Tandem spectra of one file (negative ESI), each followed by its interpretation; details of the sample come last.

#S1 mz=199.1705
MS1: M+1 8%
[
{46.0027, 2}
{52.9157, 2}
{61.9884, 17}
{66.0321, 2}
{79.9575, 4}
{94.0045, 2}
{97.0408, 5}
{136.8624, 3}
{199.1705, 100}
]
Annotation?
Composition C12H23O2-; not identified further. RT 0.9 min. CE 77.

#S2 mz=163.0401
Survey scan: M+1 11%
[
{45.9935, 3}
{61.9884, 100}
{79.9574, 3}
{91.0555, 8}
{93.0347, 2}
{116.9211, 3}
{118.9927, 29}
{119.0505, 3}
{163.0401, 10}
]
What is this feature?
Composition C9H7O3-; not identified further. Much of the strong signal is not assigned to this ion. RT 0.9 min. CE 77.

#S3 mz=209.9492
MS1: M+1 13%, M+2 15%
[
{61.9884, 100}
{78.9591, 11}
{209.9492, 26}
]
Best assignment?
Reads as inorganic or metal-containing ion. RT 0.9 min. CE 77.

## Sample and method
Species: Mus musculus
Acquired on: Thermo orbitrap exploris 240
Sample: genotype: control (empty vector); treatment: 13C-labelled BCAA (Leu, Ile, Val) tracer; material: differentiated brown adipocytes; time: 24 h; chromatography: HILIC; ACQUITY UPLC BEH Amide (100 × 2.1mm, 1.7um)
Data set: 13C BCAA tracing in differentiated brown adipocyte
